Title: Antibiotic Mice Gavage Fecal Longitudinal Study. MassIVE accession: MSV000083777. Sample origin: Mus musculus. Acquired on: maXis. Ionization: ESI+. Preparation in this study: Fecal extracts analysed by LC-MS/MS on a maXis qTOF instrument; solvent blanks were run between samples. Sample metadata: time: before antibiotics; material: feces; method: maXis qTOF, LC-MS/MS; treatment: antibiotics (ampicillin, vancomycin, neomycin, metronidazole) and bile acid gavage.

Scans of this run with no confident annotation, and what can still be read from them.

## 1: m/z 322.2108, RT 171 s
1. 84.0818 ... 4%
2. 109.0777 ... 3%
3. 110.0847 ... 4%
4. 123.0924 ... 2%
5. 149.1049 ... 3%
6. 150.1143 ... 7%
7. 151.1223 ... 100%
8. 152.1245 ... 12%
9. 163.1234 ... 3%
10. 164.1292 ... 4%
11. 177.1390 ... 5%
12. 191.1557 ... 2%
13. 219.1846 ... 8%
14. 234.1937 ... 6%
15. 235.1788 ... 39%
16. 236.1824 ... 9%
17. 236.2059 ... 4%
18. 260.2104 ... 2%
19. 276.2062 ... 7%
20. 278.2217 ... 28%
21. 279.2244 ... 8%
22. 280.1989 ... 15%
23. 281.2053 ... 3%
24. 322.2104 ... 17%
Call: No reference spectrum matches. Ranked ion formulas (unconfirmed): C17H28N3O3+ 0.48. Neutral losses: CO2 to 278.2217. Fragments with one fitting formula: 151.1223 C9H15N2+.

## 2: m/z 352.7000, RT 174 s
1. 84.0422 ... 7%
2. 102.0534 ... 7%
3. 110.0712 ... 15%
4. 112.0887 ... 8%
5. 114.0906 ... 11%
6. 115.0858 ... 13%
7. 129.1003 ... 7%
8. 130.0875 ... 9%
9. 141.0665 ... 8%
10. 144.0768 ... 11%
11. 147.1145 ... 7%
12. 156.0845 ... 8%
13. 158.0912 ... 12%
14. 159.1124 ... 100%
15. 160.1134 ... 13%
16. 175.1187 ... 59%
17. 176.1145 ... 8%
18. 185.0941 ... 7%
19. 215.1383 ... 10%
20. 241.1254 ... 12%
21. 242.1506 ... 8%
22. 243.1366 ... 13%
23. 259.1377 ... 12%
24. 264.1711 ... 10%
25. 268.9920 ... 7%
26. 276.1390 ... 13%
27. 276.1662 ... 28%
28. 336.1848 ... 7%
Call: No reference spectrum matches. Formula: undetermined. Fragments with one fitting formula: 115.0858 C5H11N2O+.

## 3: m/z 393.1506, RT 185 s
1. 95.0621 ... 2%
2. 120.0837 ... 2%
3. 136.0526 ... 2%
4. 138.0520 ... 3%
5. 147.0750 ... 3%
6. 187.1450 ... 3%
7. 202.0737 ... 2%
8. 203.0793 ... 4%
9. 204.0878 ... 7% C9H10N5O+
10. 216.0439 ... 2%
11. 216.0867 ... 100%
12. 217.0918 ... 14%
13. 218.1019 ... 5% C9H16NO5+
14. 225.0644 ... 4%
15. 226.0745 ... 3%
16. 229.0945 ... 2%
17. 230.0997 ... 12% C8H14N4O4+•
18. 240.0863 ... 63%
19. 241.0889 ... 10%
20. 242.1084 ... 2%
21. 246.0979 ... 14%
22. 268.0810 ... 6%
23. 272.1130 ... 5%
24. 300.0463 ... 2%
25. 300.1090 ... 27% C14H14N5O3+
26. 301.1145 ... 4%
Call: [M+H]+ of C16H20N6O6; best candidate, uncertain: COC(=O)NC(C(=O)OC)C(O)Cc1c(C)nc2n(C)c3nc[nH]c3c(=O)n12.
Chance of each structure for C16H20N6O6 [M+H]+: COC(=O)NC(C(=O)OC)C(O)Cc1c(C)nc2n(C)c3nc[nH]c3c(=O)n12 63%; COC(=O)NC(CC(O)c1c(C)nc2n(C)c3nc[nH]c3c(=O)n12)C(=O)OC (in silico) 3%; other 34%

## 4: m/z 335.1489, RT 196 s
1. 95.0468 ... 6%
2. 107.0480 ... 5% C7H7O+
3. 110.0212 ... 5%
4. 110.0718 ... 6%
5. 119.0854 ... 5% C9H11+
6. 120.0807 ... 5%
7. 123.0443 ... 72% C7H7O2+
8. 124.0481 ... 5%
9. 129.0708 ... 13%
10. 133.0676 ... 6%
11. 135.0815 ... 7%
12. 136.0751 ... 13%
13. 137.0599 ... 10% C8H9O2+
14. 147.0432 ... 5% C9H7O2+
15. 147.0787 ... 5%
16. 149.0572 ... 18%
17. 157.0668 ... 6%
18. 159.0953 ... 5%
19. 160.0523 ... 19% C10H8O2+•
20. 161.0615 ... 10%
21. 163.0741 ... 18% C10H11O2+
22. 164.0844 ... 5%
23. 175.0472 ... 5%
24. 175.0760 ... 100% C11H11O2+
25. 175.1156 ... 5%
26. 176.0775 ... 15%
27. 177.0624 ... 5%
28. 191.0985 ... 6%
Call: C18H23O6+; most likely C18H22O6 as [M+H]+. No structure assigned. This scan alone may not settle the call.

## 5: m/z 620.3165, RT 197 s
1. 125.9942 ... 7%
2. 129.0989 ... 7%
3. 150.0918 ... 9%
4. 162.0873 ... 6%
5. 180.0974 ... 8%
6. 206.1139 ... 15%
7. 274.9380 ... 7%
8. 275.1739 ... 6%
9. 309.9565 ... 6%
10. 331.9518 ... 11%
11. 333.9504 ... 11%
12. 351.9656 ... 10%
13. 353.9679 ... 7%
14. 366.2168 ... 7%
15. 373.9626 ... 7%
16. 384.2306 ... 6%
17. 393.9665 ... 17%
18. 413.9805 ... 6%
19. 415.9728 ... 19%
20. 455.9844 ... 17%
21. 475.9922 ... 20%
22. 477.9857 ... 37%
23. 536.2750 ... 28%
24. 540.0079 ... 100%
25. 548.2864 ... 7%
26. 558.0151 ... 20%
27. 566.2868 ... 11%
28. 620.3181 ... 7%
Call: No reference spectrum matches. Formula: undetermined. Neutral losses: 3 H2O to 566.2868. Fragments with one fitting formula: 150.0918 C9H12NO+.

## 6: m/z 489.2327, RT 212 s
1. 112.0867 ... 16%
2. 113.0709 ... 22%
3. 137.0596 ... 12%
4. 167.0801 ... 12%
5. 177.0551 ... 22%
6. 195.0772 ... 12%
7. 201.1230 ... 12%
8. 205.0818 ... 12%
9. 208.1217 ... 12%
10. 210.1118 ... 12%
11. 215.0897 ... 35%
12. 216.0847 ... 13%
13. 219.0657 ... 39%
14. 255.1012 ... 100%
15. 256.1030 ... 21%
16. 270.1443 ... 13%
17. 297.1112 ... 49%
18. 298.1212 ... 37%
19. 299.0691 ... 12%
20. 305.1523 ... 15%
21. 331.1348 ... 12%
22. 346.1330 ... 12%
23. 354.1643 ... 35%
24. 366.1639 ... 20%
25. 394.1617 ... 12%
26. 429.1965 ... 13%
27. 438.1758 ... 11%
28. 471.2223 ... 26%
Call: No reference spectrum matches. Formula: undetermined. Neutral losses: H2O to 471.2223. Fragments with one fitting formula: 113.0709 C5H9N2O+.

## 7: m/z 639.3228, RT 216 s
1. 116.0710 ... 6% C5H10NO2+
2. 120.0779 ... 6%
3. 133.0663 ... 3%
4. 201.1260 ... 3%
5. 215.1365 ... 5%
6. 218.1017 ... 8% C9H16NO5+
7. 236.1111 ... 100%
8. 237.1143 ... 15%
9. 239.1461 ... 3%
10. 263.1364 ... 40%
11. 264.1399 ... 8%
12. 265.1432 ... 3%
13. 274.1011 ... 4%
14. 281.1599 ... 3%
15. 295.1629 ... 5%
16. 313.1742 ... 3%
17. 331.1866 ... 10% C15H27N2O6+
18. 341.1679 ... 5%
19. 349.1955 ... 46%
20. 350.1974 ... 5%
21. 359.1830 ... 7%
22. 362.2107 ... 4%
23. 377.1902 ... 27% C16H29N2O8+
24. 378.1873 ... 7% C15H28N3O8+
25. 506.2451 ... 3%
26. 524.2529 ... 7%
27. 525.2775 ... 3%
28. 639.3182 ... 4% C30H47N4O11+ precursor
Call: C30H47N4O11+; most likely C30H46N4O11 as [M+H]+. No structure assigned. Likely class: Carboxylic acids and derivatives.
Chance of each structure for C30H46N4O11 [M+H]+: CC(C)CC(NC(=O)C(NCC(=O)C(O)C(O)C(O)CO)C(C)O)C(=O)NC(Cc1ccccc1)C(=O)N1CCCC1C(=O)O (in silico) 9%; CCC(C)C(NC(=O)C(NCC(=O)C(O)C(O)C(O)CO)C(C)O)C(=O)NC(Cc1ccccc1)C(=O)N1CCCC1C(=O)O (in silico) 9%; other 82%

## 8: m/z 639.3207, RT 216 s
1. 116.0691 ... 11%
2. 120.0815 ... 6% C8H10N+
3. 132.0661 ... 3%
4. 200.0910 ... 3%
5. 211.1438 ... 2%
6. 215.1372 ... 4%
7. 218.1015 ... 9% C9H16NO5+
8. 227.1386 ... 3%
9. 236.1112 ... 100%
10. 237.1159 ... 6%
11. 239.1324 ... 2%
12. 253.1528 ... 3%
13. 263.1353 ... 27% C9H19N4O5+
14. 264.1382 ... 4%
15. 265.1443 ... 3%
16. 269.1465 ... 2%
17. 295.1631 ... 4%
18. 313.1735 ... 6%
19. 323.1580 ... 3%
20. 331.1851 ... 12% C15H27N2O6+
21. 341.1724 ... 2%
22. 349.1946 ... 45%
23. 350.1957 ... 7%
24. 359.1825 ... 3%
25. 377.1902 ... 20% C16H29N2O8+
26. 378.1870 ... 4% C15H28N3O8+
27. 524.2585 ... 7% C25H38N3O9+
28. 639.3260 ... 2% C30H47N4O11+ precursor
Call: C30H47N4O11+; most likely C30H46N4O11 as [M+H]+. No structure assigned. Likely class: Carboxylic acids and derivatives.
Chance of each structure for C30H46N4O11 [M+H]+: CC(C)CC(NC(=O)C(NCC(=O)C(O)C(O)C(O)CO)C(C)O)C(=O)NC(Cc1ccccc1)C(=O)N1CCCC1C(=O)O (in silico) 9%; CCC(C)C(NC(=O)C(NCC(=O)C(O)C(O)C(O)CO)C(C)O)C(=O)NC(Cc1ccccc1)C(=O)N1CCCC1C(=O)O (in silico) 9%; other 82%

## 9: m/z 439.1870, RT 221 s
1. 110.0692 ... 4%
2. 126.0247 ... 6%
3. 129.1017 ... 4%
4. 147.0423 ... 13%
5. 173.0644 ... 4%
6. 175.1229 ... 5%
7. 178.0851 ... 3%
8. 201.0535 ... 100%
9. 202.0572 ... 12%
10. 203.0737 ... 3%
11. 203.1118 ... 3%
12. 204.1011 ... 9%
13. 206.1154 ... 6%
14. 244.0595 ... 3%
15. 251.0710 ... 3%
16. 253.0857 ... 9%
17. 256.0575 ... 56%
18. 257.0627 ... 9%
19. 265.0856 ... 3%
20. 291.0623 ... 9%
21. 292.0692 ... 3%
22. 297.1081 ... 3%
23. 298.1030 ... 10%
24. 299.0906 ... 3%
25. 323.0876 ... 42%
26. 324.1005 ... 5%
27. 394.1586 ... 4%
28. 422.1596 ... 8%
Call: C24H27N2O6+; most likely C24H26N2O6 as [M+H]+. No structure assigned.

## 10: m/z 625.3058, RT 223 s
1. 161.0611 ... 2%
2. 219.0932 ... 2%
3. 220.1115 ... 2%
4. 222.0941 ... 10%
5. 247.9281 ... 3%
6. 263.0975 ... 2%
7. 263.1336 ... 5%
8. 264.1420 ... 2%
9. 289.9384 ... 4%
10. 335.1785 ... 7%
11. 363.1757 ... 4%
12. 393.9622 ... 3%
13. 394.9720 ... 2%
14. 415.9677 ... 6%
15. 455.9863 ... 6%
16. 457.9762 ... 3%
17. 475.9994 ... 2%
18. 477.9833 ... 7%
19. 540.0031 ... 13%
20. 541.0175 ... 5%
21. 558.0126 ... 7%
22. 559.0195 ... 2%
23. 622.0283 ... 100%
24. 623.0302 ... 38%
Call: C29H45N4O11+; most likely C29H44N4O11 as [M+H]+. No structure assigned. Much of the strong signal is not assigned to this ion.

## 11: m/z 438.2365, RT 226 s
1. 119.0503 ... 5%
2. 145.0269 ... 17%
3. 146.0357 ... 19%
4. 147.0435 ... 100% C9H7O2+ coumaroyl acylium
5. 147.1157 ... 5% C11H15+
6. 148.0476 ... 13%
7. 149.0855 ... 5%
8. 203.0973 ... 11%
9. 204.0982 ... 49% C7H14N3O4+
10. 205.1050 ... 18%
11. 206.1105 ... 5%
12. 211.1477 ... 5% C16H19+
13. 221.1337 ... 6%
14. 233.0905 ... 5% C12H13N2O3+
15. 264.0697 ... 7%
16. 265.0858 ... 7% C17H13O3+
17. 275.1709 ... 12%
18. 290.0781 ... 6%
19. 291.0596 ... 22%
20. 292.1987 ... 11%
21. 293.0831 ... 11%
22. 308.0844 ... 6%
23. 320.1242 ... 11%
24. 348.0747 ... 5%
25. 348.1174 ... 28%
26. 349.1237 ... 6%
27. 419.1916 ... 11%
28. 436.2134 ... 6%
Call: [M+H]+ of C25H31N3O4, probably Dicoumaroyl Spermidine, O=C(C=Cc1ccc(O)cc1)NCCCCNCCCNC(=O)C=Cc1ccc(O)cc1. This scan alone may not settle the call.
Chance of each structure for C25H31N3O4 [M+H]+: Dicoumaroyl Spermidine, O=C(C=Cc1ccc(O)cc1)NCCCCNCCCNC(=O)C=Cc1ccc(O)cc1 72%; other 28%

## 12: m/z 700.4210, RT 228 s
1. 169.1314 ... 49%
2. 170.1354 ... 11%
3. 185.0959 ... 30% C13H13O+
4. 185.1343 ... 18%
5. 186.0934 ... 10%
6. 197.1269 ... 100%
7. 213.1582 ... 11%
8. 215.1410 ... 12% C13H17N3+•
9. 233.1472 ... 70%
10. 263.1396 ... 12% C14H19N2O3+
11. 266.1483 ... 25%
12. 272.1589 ... 26%
13. 280.1635 ... 16%
14. 284.1564 ... 36% C8H22N5O6+
15. 298.1809 ... 53% C19H24NO2+
16. 314.2009 ... 14% C24H26+•
17. 339.2004 ... 12%
18. 351.2045 ... 16%
19. 367.1902 ... 12%
20. 369.2140 ... 17%
21. 411.2547 ... 22% C15H35N6O7+
22. 429.2685 ... 77%
23. 430.2720 ... 28%
24. 450.2676 ... 17%
25. 468.2840 ... 27%
26. 469.2840 ... 12% C19H41N4O9+
27. 516.3010 ... 38%
28. 569.3347 ... 19%
Call: Tentative composition C32H58N7O10+.

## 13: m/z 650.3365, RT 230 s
1. 86.0962 ... 5% C5H12N+
2. 116.0714 ... 11% C5H10NO2+
3. 120.0807 ... 5% C8H10N+
4. 146.0812 ... 4% C6H12NO3+
5. 180.0998 ... 8%
6. 197.1276 ... 4% C10H17N2O2+
7. 213.1580 ... 12%
8. 229.1147 ... 13% C5H17N4O6+
9. 239.0946 ... 6%
10. 241.1547 ... 11% C12H21N2O3+
11. 247.1263 ... 100%
12. 248.1307 ... 7%
13. 250.0919 ... 9%
14. 250.1262 ... 9%
15. 257.1080 ... 8%
16. 261.1567 ... 4%
17. 263.1382 ... 32% C14H19N2O3+
18. 274.1365 ... 17% C6H20N5O7+
19. 275.1252 ... 5%
20. 316.1845 ... 5% C14H26N3O5+
21. 342.2037 ... 16%
22. 360.2088 ... 40% C11H30N5O8+
23. 361.2162 ... 9% C25H29O2+
24. 363.2091 ... 5% C28H27+
25. 370.1964 ... 13% C17H28N3O6+
26. 388.2063 ... 13% C17H30N3O7+
27. 389.2032 ... 4%
28. 391.2128 ... 4% C22H31O6+
Call: C31H48N5O10+; most likely C31H47N5O10 as [M+H]+. No structure assigned. Likely class: Carboxylic acids and derivatives.

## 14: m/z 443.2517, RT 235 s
1. 91.0514 ... 2%
2. 100.0748 ... 2%
3. 107.0500 ... 15%
4. 108.0569 ... 2%
5. 110.0710 ... 4%
6. 112.0730 ... 2%
7. 120.0782 ... 5%
8. 130.0734 ... 2%
9. 130.1241 ... 15%
10. 133.0997 ... 2%
11. 136.0762 ... 3%
12. 140.0715 ... 2%
13. 145.0995 ... 3%
14. 149.0556 ... 3%
15. 158.0908 ... 2%
16. 171.1192 ... 2%
17. 206.1153 ... 100%
18. 207.1181 ... 13%
19. 217.0772 ... 3%
20. 225.0862 ... 4%
21. 227.1132 ... 2%
22. 249.1268 ... 2%
23. 277.1859 ... 5%
24. 278.1735 ... 17% C16H24NO3+
25. 279.1771 ... 3%
26. 295.2028 ... 12% C16H27N2O3+
27. 296.2025 ... 4%
28. 443.2531 ... 3% C25H35N2O5+ precursor
Call: C25H35N2O5+; most likely C25H34N2O5 as [M+H]+. No structure assigned. This scan alone may not settle the call.
Chance of each structure for C25H34N2O5 [M+H]+: O=C(CCc1ccc(O)cc1)NCCCN(CCCCO)C(=O)CCc1ccc(O)cc1 (in silico) 13%; other 87%

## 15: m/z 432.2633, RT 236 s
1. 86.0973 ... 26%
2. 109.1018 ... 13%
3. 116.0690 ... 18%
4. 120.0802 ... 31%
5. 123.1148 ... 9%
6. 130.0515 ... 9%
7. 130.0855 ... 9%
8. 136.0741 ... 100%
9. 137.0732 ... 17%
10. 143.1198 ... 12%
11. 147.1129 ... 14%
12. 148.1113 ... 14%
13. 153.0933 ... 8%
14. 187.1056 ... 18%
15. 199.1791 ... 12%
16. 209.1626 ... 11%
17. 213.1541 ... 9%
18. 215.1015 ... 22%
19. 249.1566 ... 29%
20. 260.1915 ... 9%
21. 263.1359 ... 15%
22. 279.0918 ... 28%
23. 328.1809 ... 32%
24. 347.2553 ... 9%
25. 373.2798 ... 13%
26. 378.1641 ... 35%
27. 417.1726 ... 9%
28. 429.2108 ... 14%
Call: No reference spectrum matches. Formula: undetermined. Fragments with one fitting formula: 148.1113 C10H14N+, 120.0802 C8H10N+, 109.1018 C8H13+, 86.0973 C5H12N+. Possible markers: 120.0802 (phenylalanine immonium), 86.0973 (leucine or isoleucine immonium).
